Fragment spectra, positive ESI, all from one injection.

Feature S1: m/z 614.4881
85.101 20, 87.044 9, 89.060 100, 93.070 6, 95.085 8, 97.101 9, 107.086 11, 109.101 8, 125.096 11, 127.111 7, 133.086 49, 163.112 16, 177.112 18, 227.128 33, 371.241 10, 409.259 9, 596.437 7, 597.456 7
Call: Fragments with one fitting formula: 163.112 C11H15O+, 133.086 C6H13O3+, 127.111 C8H15O+, 125.096 C8H13O+, 109.101 C8H13+, 107.086 C8H11+, 97.101 C7H13+, 95.085 C7H11+, 93.070 C7H9+, 89.060 C4H9O2+, 87.044 C4H7O2+, 85.101 C6H13+. Commonly read as 133.086 (polyethylene glycol unit), 89.060 (polyethylene glycol unit), though other structures fit. Retention time: 6.7 min.

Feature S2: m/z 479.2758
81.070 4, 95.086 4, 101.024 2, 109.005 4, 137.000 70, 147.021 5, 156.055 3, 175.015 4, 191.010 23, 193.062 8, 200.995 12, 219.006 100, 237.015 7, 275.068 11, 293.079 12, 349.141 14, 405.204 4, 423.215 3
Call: Formula candidates: C23H44O8P+ (90% of fragment height). Retention time: 6.7 min.

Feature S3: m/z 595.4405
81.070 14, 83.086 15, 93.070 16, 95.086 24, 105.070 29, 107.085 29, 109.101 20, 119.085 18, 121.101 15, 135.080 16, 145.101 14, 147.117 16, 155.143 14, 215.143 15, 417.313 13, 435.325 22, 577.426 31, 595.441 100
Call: Fragments with one fitting formula: 155.143 C10H19O+, 147.117 C11H15+, 145.101 C11H13+, 135.080 C9H11O+, 121.101 C9H13+, 119.085 C9H11+, 109.101 C8H13+, 107.085 C8H11+, 105.070 C8H9+, 95.086 C7H11+, 93.070 C7H9+, 83.086 C6H11+, 81.070 C6H9+. Retention time: 6.7 min.

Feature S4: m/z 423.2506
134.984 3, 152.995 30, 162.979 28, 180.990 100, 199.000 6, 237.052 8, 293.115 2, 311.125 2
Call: [M+H]+ of C20H39O7P; best candidate, uncertain: dibutyl 2-dibutoxyphosphorylbutanedioate, CCCCOC(=O)CC(C(=O)OCCCC)P(=O)(OCCCC)OCCCC. Likely class: Organic phosphonic acids and derivatives. Retention time: 6.7 min.
Possible structures for C20H39O7P [M+H]+ (probability): dibutyl 2-dibutoxyphosphorylbutanedioate, CCCCOC(=O)CC(C(=O)OCCCC)P(=O)(OCCCC)OCCCC 64%; none of these 36%
Fragment ions: 237.052: C8H14O6P+; 199.000: C4H8O7P+; 180.990: C4H6O6P+; 162.979: C4H4O5P+; 152.995: C3H6O5P+

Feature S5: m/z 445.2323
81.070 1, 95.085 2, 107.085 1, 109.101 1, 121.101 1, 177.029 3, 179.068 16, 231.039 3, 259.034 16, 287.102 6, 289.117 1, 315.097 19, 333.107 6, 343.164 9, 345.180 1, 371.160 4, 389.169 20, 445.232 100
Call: [M+Na]+ of C20H39O7P; best candidate, uncertain: dibutyl 2-dibutoxyphosphorylbutanedioate, CCCCOC(=O)CC(C(=O)OCCCC)P(=O)(OCCCC)OCCCC. Likely class: Organic phosphonic acids and derivatives. Retention time: 6.7 min.
Possible structures for C20H39O7P [M+Na]+ (probability): dibutyl 2-dibutoxyphosphorylbutanedioate, CCCCOC(=O)CC(C(=O)OCCCC)P(=O)(OCCCC)OCCCC 54%; CC(C)COC(=O)CC(C(=O)OCC(C)C)P(=O)(OCC(C)C)OCC(C)C (in silico) 6%; none of these 40%
Fragment ions: 445.232: C20H39NaO7P+ precursor; 389.169: C16H31NaO7P+; 371.160: C16H29NaO6P+; 345.180: C15H31NaO5P+; 343.164: C15H29NaO5P+; 333.107: C12H23NaO7P+; 315.097: C12H21NaO6P+; 289.117: C11H23NaO5P+; 287.102: C11H21NaO5P+; 259.034: C8H13NaO6P+; 231.039: C7H13NaO5P+; 179.068: C8H12NaO3+; 177.029: C4H11NaO4P+; 121.101: C9H13+; 109.101: C8H13+; 107.085: C8H11+; 95.085: C7H11+; 81.070: C6H9+

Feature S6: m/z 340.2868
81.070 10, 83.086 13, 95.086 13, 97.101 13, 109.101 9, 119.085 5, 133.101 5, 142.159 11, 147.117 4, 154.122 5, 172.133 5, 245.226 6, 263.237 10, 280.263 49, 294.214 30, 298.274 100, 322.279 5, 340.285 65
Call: Ion formula probably C20H38NO3+. Retention time: 6.7 min.
Fragment ions: 340.285: C20H38NO3+ precursor; 298.274: C18H36NO2+; 280.263: C18H34NO+; 263.237: C18H31O+; 245.226: C18H29+; 172.133: C9H18NO2+; 154.122: C9H16NO+; 147.117: C11H15+; 142.159: C9H20N+; 133.101: C10H13+; 119.085: C9H11+; 109.101: C8H13+; 97.101: C7H13+; 95.086: C7H11+; 83.086: C6H11+; 81.070: C6H9+

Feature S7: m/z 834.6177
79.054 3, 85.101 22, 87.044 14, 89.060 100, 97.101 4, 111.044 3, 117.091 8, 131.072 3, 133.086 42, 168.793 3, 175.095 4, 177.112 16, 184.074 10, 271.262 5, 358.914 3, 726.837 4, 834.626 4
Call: [M+NH4]+ of C41H84O15; a weak lead is CCCCCCCCCCCCCOCCOCCOCCOCCOCCOCCOCCOCCOCCOCCOCCOCCOCCOCCO or something close to it. Likely class: Organooxygen compounds. Retention time: 6.8 min.
Possible structures for C41H84O15 [M+NH4]+ (probability): CCCCCCCCCCCCCOCCOCCOCCOCCOCCOCCOCCOCCOCCOCCOCCOCCOCCOCCO 37%; CC(C)CCCCCCCCCCOCCOCCOCCOCCOCCOCCOCCOCCOCCOCCOCCOCCOCCOCCO 5%; none of these 58%
Fragment ions: 271.262: C17H35O2+; 177.112: C8H17O4+; 133.086: C6H13O3+; 117.091: C6H13O2+; 89.060: C4H9O2+; 87.044: C4H7O2+; 85.101: C6H13+

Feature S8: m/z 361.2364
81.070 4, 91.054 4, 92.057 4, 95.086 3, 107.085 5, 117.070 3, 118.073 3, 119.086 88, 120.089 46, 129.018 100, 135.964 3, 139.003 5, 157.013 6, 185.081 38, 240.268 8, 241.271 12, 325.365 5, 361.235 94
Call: Ion formula probably C20H34NaO4+. A better scan would help confirm this. Retention time: 6.8 min.
Possible structures for C20H34O4 [M+Na]+ (probability): aphidicolin, CC1(CO)C(O)CCC2(C)C1CCC1CC3CC12CCC3(O)CO 7%; none of these 93%
Fragment ions: 361.235: C20H34NaO4+ precursor; 185.081: C9H13O4+; 129.018: C5H5O4+; 119.086: C9H11+; 107.085: C8H11+; 91.054: C7H7+

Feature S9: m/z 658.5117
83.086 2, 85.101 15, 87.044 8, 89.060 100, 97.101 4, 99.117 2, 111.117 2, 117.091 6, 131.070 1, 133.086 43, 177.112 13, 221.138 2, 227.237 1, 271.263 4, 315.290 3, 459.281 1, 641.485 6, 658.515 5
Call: [M+NH4]+ of C33H68O11; a weak lead is C13-Alcohol-10-ethoxylate, CCCCCCCCCCCCCOCCOCCOCCOCCOCCOCCOCCOCCOCCOCCO or something close to it. Likely class: Organooxygen compounds. Retention time: 6.8 min.
Possible structures for C33H68O11 [M+NH4]+ (probability): C13-Alcohol-10-ethoxylate, CCCCCCCCCCCCCOCCOCCOCCOCCOCCOCCOCCOCCOCCOCCO 41%; CC(C)CCCCCCCCCCOCCOCCOCCOCCOCCOCCOCCOCCOCCOCCO 5%; none of these 54%
Fragment ions: 658.515: C33H72NO11+ precursor; 641.485: C33H69O11+; 177.112: C8H17O4+; 133.086: C6H13O3+; 117.091: C6H13O2+; 89.060: C4H9O2+; 87.044: C4H7O2+; 85.101: C6H13+

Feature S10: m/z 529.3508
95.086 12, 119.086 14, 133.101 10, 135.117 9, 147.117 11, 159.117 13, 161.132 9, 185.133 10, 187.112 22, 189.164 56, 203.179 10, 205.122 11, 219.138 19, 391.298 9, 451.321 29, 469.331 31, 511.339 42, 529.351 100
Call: Ion formula probably C30H50NaO6+. A better scan would help confirm this. Retention time: 6.9 min.
Fragment ions: 529.351: C30H50NaO6+ precursor; 511.339: C30H48NaO5+; 469.331: C30H45O4+; 451.321: C30H43O3+; 219.138: C14H19O2+; 205.122: C13H17O2+; 203.179: C15H23+; 189.164: C14H21+; 187.112: C13H15O+; 185.133: C14H17+; 161.132: C12H17+; 159.117: C12H15+; 147.117: C11H15+; 135.117: C10H15+; 133.101: C10H13+; 119.086: C9H11+; 95.086: C7H11+

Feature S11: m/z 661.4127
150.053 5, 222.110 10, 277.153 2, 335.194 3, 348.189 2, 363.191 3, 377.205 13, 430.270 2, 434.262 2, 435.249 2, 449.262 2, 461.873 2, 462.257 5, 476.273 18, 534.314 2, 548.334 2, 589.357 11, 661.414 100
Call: C33H58N4NaO8+; most likely C33H58N4O8 as [M+Na]+. No structure assigned. Retention time: 7.0 min.
Possible structures for C33H58N4O8 [M+Na]+ (probability): Sporidesmolide-I, CC(C)CC1N=C(O)C(C(C)C)N=C(O)C(C(C)C)OC(=O)C(CC(C)C)N(C)C(=O)C(C(C)C)N=C(O)C(C(C)C)OC1=O 16%; CC(C)CC1NC(=O)C(C(C)C)NC(=O)CC(C)COC(=O)C(CC(C)C)N(C)C(=O)C(C(C)C)NC(=O)C(C(C)C)OC1=O 14%; none of these 70%
Fragment ions: 661.414: C33H58N4NaO8+ precursor; 589.357: C29H50N4NaO7+; 534.314: C26H45N3NaO7+; 476.273: C23H39N3NaO6+; 462.257: C22H37N3NaO6+; 435.249: C23H35N2O6+; 434.262: C21H37N3NaO5+; 430.270: C24H36N3O4+; 377.205: C18H30N2NaO5+; 363.191: C19H27N2O5+; 348.189: C16H27N3NaO4+; 335.194: C16H28N2NaO4+; 277.153: C13H22N2NaO3+; 222.110: C10H17NNaO3+; 150.053: C6H9NNaO2+

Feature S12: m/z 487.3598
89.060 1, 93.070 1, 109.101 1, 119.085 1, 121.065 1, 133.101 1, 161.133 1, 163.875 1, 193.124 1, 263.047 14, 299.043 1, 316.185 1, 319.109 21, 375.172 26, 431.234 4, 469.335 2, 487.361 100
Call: The ion is C25H52NaO7+. This ion alone may not settle the call. Retention time: 7.0 min.

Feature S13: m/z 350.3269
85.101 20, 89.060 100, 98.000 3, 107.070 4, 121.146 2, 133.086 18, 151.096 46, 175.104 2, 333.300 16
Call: [M+NH4]+ of C19H40O4; a weak lead is 2-[2-(2-tridecoxyethoxy)ethoxy]ethanol, CCCCCCCCCCCCCOCCOCCOCCO or something close to it. Retention time: 7.0 min.
Possible structures for C19H40O4 [M+NH4]+ (probability): 2-[2-(2-tridecoxyethoxy)ethoxy]ethanol, CCCCCCCCCCCCCOCCOCCOCCO 55%; 2-[2-[2-(11-methyldodecoxy)ethoxy]ethoxy]ethanol, CC(C)CCCCCCCCCCOCCOCCOCCO 7%; none of these 38%
Fragment ions: 333.300: C19H41O4+; 151.096: C6H15O4+; 85.101: C6H13+

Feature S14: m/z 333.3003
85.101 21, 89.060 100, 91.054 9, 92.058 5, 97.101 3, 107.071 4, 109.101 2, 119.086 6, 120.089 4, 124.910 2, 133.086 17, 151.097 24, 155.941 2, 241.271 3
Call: [M+H]+ of C19H40O4; a weak lead is 2-[2-(2-tridecoxyethoxy)ethoxy]ethanol, CCCCCCCCCCCCCOCCOCCOCCO or something close to it. Likely class: Organooxygen compounds. Retention time: 7.0 min.
Possible structures for C19H40O4 [M+H]+ (probability): 2-[2-(2-tridecoxyethoxy)ethoxy]ethanol, CCCCCCCCCCCCCOCCOCCOCCO 61%; 2-[2-[2-(11-methyldodecoxy)ethoxy]ethoxy]ethanol, CC(C)CCCCCCCCCCOCCOCCOCCO 4%; none of these 35%
Fragment ions: 151.097: C6H15O4+; 119.086: C9H11+; 107.071: C4H11O3+; 91.054: C7H7+; 85.101: C6H13+

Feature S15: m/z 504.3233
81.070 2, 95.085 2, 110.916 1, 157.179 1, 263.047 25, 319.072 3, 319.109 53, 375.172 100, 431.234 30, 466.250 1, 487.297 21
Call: [M+NH4]+ of C29H43O4P; best candidate, uncertain: CC(C)(C)c1cc2c(c(C(C)(C)C)c1)OP(=O)(O)Oc1c(cc(C(C)(C)C)cc1C(C)(C)C)C2. Retention time: 7.0 min.
Possible structures for C29H43O4P [M+NH4]+ (probability): CC(C)(C)c1cc2c(c(C(C)(C)C)c1)OP(=O)(O)Oc1c(cc(C(C)(C)C)cc1C(C)(C)C)C2 63%; none of these 37%
Fragment ions: 487.297: C29H44O4P+; 431.234: C25H36O4P+; 375.172: C21H28O4P+; 319.109: C17H20O4P+; 263.047: C13H12O4P+

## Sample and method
Source given for the study: Homo sapiens
MS platform: Q Exactive
Preparation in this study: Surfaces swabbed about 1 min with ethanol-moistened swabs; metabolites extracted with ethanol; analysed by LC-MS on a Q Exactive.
Setting: house
Material: surface swab
Extract: ethanol
Title: Homechem LCMS data
